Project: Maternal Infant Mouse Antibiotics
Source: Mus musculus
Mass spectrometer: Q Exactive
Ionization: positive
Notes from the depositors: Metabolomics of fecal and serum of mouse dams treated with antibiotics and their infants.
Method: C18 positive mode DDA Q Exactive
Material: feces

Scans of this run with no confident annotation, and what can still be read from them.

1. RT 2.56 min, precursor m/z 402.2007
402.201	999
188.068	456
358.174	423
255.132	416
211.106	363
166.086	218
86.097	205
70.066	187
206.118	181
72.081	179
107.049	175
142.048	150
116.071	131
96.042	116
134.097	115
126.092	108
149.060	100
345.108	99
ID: Main product ions: 358.174 C17H25N3NaO4+, 255.132 C10H20N2NaO4+, 211.106 C8H16N2NaO3+, 188.068 C9H11NNaO2+, 166.086 C9H12NO2+, 86.097 C5H12N+. Tentatively Ile-Thr-Phe, CCC(C)C(N)C(=O)NC(C(=O)NC(Cc1ccccc1)C(=O)O)C(C)O or a related isomer (C19H29N3O5, [M+Na]+). (p = 0.52)

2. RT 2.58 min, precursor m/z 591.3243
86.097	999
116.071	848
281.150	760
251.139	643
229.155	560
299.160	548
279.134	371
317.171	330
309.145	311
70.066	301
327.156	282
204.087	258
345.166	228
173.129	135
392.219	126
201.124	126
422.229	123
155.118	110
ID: Likely formula C26H46N4O11 ([M+H]+, ion C26H47N4O11+). (p = 0.76)

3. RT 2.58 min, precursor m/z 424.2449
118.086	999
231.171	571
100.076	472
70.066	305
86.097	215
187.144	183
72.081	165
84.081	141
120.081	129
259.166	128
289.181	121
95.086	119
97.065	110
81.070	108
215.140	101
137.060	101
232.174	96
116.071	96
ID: Fragments: 231.171 C11H23N2O3+, 118.086 C5H12NO2+. Likely formula C21H33N3O6 ([M+H]+, ion C21H34N3O6+). Likely class: Carboxylic acids and derivatives. (p = 0.90)

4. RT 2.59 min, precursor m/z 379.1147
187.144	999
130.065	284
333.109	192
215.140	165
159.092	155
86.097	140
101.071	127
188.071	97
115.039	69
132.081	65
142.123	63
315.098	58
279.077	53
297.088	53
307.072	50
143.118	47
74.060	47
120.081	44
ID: Ranked ion formulas (unconfirmed): C17H19N2O8+ (91% of fragment height). If right, neutral C17H18N2O8, [M+H]+. Precursor loses CH2O2 to 333.109. Small ions: 159.092 C10H11N2+, 142.123 C8H16NO+, 132.081 C9H10N+, 130.065 C9H8N+, 115.039 C5H7O3+, 101.071 C4H9N2O+, 86.097 C5H12N+.

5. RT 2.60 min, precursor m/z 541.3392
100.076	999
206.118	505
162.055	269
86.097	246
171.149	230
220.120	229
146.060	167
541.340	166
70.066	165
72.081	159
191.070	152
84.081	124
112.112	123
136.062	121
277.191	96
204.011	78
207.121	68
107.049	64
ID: Ion formula probably C30H45N4O5+. (p = 0.84)

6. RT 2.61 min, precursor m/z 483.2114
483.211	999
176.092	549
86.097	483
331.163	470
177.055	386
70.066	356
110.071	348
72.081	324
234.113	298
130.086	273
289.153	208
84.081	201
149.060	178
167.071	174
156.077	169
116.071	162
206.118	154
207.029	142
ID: Small ions: 167.071 C9H11O3+, 156.077 C6H10N3O2+, 130.086 C6H12NO2+, 110.071 C5H8N3+, 86.097 C5H12N+, 84.081 C5H10N+, 72.081 C4H10N+, 70.066 C4H8N+.

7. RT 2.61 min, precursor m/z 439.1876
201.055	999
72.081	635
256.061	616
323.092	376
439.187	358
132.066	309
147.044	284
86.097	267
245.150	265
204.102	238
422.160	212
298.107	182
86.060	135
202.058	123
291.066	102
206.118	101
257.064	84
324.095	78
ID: Peaks explained: 323.092 C19H15O5+, 256.061 C14H10NO4+, 201.055 C12H9O3+, 72.081 C4H10N+. Likely formula C24H26N2O6 ([M+H]+, ion C24H27N2O6+). (p = 0.83)

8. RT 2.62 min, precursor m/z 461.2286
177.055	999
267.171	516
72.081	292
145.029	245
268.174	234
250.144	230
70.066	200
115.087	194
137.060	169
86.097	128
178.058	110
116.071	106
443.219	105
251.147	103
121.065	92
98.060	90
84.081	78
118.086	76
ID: Ion formula probably C24H33N2O7+. (p = 0.53)

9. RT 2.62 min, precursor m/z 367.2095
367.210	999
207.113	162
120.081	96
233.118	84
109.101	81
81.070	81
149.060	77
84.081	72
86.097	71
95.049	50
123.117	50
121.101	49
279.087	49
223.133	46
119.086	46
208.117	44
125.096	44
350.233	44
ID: Small ions: 123.117 C9H15+, 120.081 C8H10N+, 119.086 C9H11+, 109.101 C8H13+, 95.049 C6H7O+, 86.097 C5H12N+, 84.081 C5H10N+, 81.070 C6H9+.

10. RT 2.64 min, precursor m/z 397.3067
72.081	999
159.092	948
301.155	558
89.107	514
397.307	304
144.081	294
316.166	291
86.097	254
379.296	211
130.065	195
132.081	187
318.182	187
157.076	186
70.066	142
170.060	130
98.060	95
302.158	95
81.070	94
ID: Likely formula C22H40N2O4 ([M+H]+, ion C22H41N2O4+). (p = 0.75)

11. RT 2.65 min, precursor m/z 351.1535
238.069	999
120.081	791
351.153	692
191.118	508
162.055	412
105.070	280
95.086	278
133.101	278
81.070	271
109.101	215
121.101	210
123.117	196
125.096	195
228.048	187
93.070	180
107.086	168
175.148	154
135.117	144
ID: Likely formula C15H24N2O6 ([M+Na]+, ion C15H24N2NaO6+). This ion alone may not settle the call. (p = 0.83)

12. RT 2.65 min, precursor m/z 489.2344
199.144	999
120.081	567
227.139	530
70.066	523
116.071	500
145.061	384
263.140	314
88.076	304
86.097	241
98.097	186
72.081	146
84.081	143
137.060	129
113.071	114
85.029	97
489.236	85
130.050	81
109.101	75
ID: Ion formula probably C24H33N4O7+. This ion alone may not settle the call. (p = 0.74)

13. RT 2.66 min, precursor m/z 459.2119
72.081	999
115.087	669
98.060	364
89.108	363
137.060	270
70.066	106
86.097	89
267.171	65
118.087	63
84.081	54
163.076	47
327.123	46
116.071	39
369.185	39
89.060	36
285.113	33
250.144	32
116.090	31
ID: Small ions: 137.060 C8H9O2+, 118.087 C5H12NO2+, 115.087 C5H11N2O+, 98.060 C5H8NO+, 89.108 C4H13N2+, 86.097 C5H12N+, 72.081 C4H10N+, 70.066 C4H8N+.

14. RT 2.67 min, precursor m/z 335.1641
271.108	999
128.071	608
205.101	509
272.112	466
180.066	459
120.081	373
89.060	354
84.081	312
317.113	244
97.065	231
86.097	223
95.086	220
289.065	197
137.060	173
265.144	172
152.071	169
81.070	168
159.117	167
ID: Small ions: 137.060 C8H9O2+, 128.071 C6H10NO2+, 120.081 C8H10N+, 97.065 C6H9O+, 95.086 C7H11+, 89.060 C4H9O2+, 86.097 C5H12N+, 84.081 C5H10N+.

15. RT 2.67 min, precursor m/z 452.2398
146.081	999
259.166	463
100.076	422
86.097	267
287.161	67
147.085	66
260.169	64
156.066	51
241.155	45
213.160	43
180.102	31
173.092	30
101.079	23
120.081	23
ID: Likely formula C22H33N3O7 ([M+H]+, ion C22H34N3O7+). (p = 0.90)

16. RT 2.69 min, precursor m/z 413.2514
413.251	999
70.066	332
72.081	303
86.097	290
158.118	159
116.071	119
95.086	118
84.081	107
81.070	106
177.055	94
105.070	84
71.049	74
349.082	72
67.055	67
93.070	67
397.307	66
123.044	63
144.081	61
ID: Small ions: 158.118 C8H16NO2+, 116.071 C5H10NO2+, 95.086 C7H11+, 86.097 C5H12N+, 84.081 C5H10N+, 81.070 C6H9+, 72.081 C4H10N+, 70.066 C4H8N+.

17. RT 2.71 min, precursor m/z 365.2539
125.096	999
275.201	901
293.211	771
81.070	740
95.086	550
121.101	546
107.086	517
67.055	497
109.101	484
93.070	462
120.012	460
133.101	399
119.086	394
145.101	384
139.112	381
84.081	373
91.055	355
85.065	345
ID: Small ions: 133.101 C10H13+, 125.096 C8H13O+, 109.101 C8H13+, 107.086 C8H11+, 95.086 C7H11+, 93.070 C7H9+, 81.070 C6H9+, 67.055 C5H7+.

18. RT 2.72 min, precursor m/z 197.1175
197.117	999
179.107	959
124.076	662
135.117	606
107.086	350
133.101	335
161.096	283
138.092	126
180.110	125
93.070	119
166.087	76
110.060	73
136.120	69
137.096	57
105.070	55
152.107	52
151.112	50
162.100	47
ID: Assigned ions: 179.107 C11H15O2+, 135.117 C10H15+. Likely Loliolide, CC1(C)CC(O)CC2(C)OC(=O)C=C12 (C11H16O3, [M+H]+). Likely class: Benzofurans. (p = 0.82).
Structure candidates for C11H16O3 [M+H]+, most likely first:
- Loliolide, CC1(C)CC(O)CC2(C)OC(=O)C=C12, p=82%
- something else, p=18%

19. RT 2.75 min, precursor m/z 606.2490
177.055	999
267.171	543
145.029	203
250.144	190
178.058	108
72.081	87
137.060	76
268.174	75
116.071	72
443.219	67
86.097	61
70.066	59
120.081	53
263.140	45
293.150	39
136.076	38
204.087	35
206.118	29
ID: Ranked ion formulas (unconfirmed): C29H40N3O9S+ (100% of fragment height). Small ions: 137.060 C8H9O2+, 120.081 C8H10N+, 116.071 C5H10NO2+, 86.097 C5H12N+, 72.081 C4H10N+, 70.066 C4H8N+.

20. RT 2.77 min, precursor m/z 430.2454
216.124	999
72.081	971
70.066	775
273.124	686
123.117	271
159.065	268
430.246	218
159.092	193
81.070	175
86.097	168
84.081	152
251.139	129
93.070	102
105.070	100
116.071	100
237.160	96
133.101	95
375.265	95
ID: Tentatively COC(=O)CCC(=O)OCCN1C(C)(C)CC(OC(=O)CCC(=O)OC)CC1(C)C (C21H35NO8, [M+H]+). A better scan would help confirm this. (p = 0.54).
Structure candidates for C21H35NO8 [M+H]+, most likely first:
- COC(=O)CCC(=O)OCCN1C(C)(C)CC(OC(=O)CCC(=O)OC)CC1(C)C, p=54%
- something else, p=46%

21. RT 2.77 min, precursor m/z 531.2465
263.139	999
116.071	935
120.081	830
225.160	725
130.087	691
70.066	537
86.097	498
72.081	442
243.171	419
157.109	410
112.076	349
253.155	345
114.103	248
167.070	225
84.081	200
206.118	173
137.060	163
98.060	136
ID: Small ions: 157.109 C6H13N4O+, 130.087 C6H12NO2+, 120.081 C8H10N+, 116.071 C5H10NO2+, 112.076 C6H10NO+, 86.097 C5H12N+, 72.081 C4H10N+, 70.066 C4H8N+.

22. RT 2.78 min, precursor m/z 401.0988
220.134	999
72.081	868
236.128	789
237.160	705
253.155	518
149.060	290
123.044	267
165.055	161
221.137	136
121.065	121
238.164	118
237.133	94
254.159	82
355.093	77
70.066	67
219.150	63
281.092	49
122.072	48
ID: Small ions: 123.044 C7H7O2+, 121.065 C8H9O+, 72.081 C4H10N+, 70.066 C4H8N+.

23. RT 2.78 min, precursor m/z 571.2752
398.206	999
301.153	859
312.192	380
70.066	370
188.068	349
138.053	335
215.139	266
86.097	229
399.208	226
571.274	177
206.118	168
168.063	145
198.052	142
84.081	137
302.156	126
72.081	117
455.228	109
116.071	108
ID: Likely formula C27H40N4O8 ([M+Na]+, ion C27H40N4NaO8+). This ion alone may not settle the call. (p = 0.89)

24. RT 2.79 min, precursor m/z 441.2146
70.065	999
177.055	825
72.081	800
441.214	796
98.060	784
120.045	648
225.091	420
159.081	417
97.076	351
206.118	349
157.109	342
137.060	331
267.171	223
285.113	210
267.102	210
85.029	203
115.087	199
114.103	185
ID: Ion formula probably C23H29N4O5+. A better scan would help confirm this. (p = 0.70)

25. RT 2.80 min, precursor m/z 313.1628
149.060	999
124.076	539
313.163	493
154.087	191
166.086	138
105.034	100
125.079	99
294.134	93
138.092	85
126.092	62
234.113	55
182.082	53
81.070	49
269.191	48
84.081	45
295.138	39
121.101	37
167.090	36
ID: Ion formula probably C14H26NaO6+. This ion alone may not settle the call. (p = 0.80)
